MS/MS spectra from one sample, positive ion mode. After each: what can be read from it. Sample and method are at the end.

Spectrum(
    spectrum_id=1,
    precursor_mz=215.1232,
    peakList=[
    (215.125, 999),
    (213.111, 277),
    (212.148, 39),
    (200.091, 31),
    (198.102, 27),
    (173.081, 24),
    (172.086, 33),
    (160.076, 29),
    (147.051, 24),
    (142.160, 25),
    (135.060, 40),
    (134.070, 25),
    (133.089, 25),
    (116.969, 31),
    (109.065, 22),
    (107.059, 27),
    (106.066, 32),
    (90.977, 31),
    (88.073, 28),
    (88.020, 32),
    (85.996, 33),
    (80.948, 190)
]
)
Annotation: Formula: undetermined. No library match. It comes off at 683 s.

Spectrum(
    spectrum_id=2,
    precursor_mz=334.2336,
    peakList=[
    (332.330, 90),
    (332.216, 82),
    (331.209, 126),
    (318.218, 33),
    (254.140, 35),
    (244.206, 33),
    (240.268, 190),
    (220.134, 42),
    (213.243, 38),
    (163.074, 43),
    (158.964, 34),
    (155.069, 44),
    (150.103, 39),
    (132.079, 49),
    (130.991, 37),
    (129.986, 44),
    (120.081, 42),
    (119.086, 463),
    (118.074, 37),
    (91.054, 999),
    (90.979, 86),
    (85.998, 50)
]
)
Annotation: Low-mass fragments fit 119.086 C9H11+, 91.054 C7H7+. Ranked ion formulas (unconfirmed): C15H32N3O5+ (62% of fragment height). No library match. It comes off at 686 s.

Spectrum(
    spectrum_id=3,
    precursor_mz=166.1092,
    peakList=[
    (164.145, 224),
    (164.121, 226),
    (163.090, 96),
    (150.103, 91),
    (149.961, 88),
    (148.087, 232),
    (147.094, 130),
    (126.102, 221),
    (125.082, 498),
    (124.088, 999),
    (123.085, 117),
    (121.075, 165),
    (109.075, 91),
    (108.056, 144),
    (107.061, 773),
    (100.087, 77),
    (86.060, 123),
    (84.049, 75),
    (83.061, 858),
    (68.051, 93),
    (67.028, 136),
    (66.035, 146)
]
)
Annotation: Best ion formula, uncertain: C7H12N5+. It comes off at 687 s.
Assigned peaks: m/z 126.102 C6H12N3+ (loss of CN2) | m/z 125.082 C5H9N4+ (loss of C2H3N) | m/z 124.088 C6H10N3+ (loss of CH2N2) | m/z 108.056 C5H6N3+ (loss of C2H6N2) | m/z 107.061 C6H7N2+ (loss of CH5N3) | m/z 100.087 C4H10N3+ (loss of C3H2N2) | m/z 83.061 C4H7N2+ (loss of C3H5N3) | m/z 66.035 C4H4N+

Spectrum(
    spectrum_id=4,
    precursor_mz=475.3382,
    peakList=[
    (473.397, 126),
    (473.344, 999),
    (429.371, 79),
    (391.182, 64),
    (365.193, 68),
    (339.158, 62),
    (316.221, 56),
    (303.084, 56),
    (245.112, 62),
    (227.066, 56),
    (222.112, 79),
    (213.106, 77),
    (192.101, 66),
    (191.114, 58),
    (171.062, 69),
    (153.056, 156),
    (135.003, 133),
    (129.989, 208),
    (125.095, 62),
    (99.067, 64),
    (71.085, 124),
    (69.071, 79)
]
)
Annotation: Low-mass fragments fit 71.085 C5H11+, 69.071 C5H9+. Formula: undetermined. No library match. It comes off at 688 s.

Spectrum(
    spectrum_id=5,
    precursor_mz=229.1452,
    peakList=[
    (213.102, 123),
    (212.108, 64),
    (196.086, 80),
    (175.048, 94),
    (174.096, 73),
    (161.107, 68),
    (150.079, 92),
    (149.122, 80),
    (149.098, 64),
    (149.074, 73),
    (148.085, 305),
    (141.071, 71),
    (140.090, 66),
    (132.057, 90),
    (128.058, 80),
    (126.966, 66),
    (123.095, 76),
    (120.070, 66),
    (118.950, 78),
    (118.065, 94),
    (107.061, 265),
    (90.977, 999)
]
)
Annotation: Low-mass fragments fit 161.107 C10H13N2+, 118.065 C8H8N+, 107.061 C6H7N2+. Formula: undetermined. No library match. It comes off at 692 s.

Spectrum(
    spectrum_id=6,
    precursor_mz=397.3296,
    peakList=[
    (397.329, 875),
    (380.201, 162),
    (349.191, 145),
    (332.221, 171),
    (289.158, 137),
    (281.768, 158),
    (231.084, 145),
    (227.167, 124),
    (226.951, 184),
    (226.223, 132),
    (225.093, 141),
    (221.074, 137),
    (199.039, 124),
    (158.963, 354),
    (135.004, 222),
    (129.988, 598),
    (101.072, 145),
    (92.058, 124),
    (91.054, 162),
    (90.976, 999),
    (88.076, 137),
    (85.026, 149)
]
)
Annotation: Low-mass fragments fit 101.072 C4H9N2O+, 88.076 C4H10NO+. Formula: undetermined. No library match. It comes off at 693 s.

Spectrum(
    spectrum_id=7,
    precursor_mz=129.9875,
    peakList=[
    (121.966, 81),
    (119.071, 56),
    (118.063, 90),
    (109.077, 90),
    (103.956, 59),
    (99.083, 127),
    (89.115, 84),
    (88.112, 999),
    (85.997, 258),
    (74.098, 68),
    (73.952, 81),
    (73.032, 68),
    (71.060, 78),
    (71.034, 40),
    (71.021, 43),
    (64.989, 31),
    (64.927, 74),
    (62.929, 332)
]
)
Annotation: Mass differences fit CO2 to 85.997. Formula: undetermined. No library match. It comes off at 695 s.

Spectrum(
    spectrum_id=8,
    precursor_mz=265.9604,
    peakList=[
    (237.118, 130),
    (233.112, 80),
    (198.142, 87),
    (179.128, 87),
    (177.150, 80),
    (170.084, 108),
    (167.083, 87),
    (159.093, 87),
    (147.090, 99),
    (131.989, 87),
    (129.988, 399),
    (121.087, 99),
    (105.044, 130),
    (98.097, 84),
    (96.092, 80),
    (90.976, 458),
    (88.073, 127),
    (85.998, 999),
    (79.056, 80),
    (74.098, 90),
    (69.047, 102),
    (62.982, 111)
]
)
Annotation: Formula: undetermined. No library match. It comes off at 696 s.

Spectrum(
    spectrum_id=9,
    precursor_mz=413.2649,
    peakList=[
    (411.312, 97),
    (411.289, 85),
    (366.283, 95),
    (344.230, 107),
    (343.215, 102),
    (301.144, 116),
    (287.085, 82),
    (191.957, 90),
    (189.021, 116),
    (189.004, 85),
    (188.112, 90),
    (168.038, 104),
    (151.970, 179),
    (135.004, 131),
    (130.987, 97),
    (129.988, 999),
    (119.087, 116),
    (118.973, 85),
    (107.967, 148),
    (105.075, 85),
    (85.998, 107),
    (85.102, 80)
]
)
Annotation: The ion is C24H38NaO4+. This scan alone may not settle the call. Much of the strong signal is not assigned to this ion. It comes off at 699 s.

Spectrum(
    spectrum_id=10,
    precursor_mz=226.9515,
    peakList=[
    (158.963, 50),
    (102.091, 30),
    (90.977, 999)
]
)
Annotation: Reads as salt cluster ion (C3HO4F3Na3+). It comes off at 703 s.

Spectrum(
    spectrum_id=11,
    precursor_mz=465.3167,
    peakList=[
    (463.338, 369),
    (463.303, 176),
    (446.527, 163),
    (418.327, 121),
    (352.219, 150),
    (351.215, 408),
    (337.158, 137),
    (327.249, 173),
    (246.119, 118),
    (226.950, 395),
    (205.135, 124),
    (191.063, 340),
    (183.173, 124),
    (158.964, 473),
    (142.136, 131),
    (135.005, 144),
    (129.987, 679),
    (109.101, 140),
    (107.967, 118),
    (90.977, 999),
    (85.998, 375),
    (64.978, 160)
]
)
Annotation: Low-mass fragments fit 109.101 C8H13+. Formula: undetermined. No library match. It comes off at 708 s.

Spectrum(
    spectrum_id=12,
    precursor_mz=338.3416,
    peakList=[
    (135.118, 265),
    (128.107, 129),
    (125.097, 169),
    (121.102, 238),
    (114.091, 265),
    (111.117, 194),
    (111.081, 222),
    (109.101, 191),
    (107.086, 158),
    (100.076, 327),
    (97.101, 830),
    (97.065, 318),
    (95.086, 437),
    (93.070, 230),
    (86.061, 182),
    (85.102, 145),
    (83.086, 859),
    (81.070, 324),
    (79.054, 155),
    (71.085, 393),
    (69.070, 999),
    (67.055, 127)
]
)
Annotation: Ion C22H44NO+, likely [M+H]+ of C22H43NO; structure open. It comes off at 709 s.
Assigned peaks: m/z 135.118 C10H15+ | m/z 128.107 C7H14NO+ | m/z 125.097 C8H13O+ | m/z 121.102 C9H13+ | m/z 114.091 C6H12NO+ | m/z 111.117 C8H15+ | m/z 111.081 C7H11O+ | m/z 109.101 C8H13+ | m/z 107.086 C8H11+ | m/z 100.076 C5H10NO+ | m/z 97.101 C7H13+ | m/z 97.065 C6H9O+ | m/z 95.086 C7H11+ | m/z 93.070 C7H9+ | m/z 86.061 C4H8NO+ | m/z 85.102 C6H13+ | m/z 83.086 C6H11+ | m/z 81.070 C6H9+ | m/z 79.054 C6H7+ | m/z 71.085 C5H11+ | m/z 69.070 C5H9+ | m/z 67.055 C5H7+

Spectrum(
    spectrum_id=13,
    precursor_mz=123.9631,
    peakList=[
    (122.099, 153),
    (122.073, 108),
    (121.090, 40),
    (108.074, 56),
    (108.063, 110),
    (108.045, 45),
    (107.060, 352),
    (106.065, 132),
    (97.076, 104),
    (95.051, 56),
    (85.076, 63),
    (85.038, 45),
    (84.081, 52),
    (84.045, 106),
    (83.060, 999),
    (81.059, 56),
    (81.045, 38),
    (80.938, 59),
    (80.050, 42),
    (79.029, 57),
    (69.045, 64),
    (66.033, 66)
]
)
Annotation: Formula: undetermined. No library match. It comes off at 711 s.

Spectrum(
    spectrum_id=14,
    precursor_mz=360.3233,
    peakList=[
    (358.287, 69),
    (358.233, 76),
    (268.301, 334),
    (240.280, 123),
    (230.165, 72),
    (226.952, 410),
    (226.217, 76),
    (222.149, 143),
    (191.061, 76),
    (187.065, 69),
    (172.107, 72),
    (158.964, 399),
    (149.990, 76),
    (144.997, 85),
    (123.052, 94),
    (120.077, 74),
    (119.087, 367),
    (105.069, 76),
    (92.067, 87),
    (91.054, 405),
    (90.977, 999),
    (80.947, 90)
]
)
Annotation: The ion is C22H43NNaO+. This ion alone may not settle the call. It comes off at 712 s.

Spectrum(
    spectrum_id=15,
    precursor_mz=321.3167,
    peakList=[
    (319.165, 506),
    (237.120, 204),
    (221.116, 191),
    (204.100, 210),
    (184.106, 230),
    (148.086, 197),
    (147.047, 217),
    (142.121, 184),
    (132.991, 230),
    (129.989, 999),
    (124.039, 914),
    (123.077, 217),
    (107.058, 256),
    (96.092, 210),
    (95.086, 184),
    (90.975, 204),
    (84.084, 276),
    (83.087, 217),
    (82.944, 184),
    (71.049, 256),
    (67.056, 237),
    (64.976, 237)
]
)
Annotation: Low-mass fragments fit 95.086 C7H11+, 83.087 C6H11+. Formula: undetermined. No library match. It comes off at 712 s.

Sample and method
Source: Penicillium camemberti
Mass spectrometer: impact
This injection: medium: cheese curd agar; strain: SAM3; treatment: monoculture (no partner)
Project: Fungi IKproject pooledbiologicalreplicates MS2
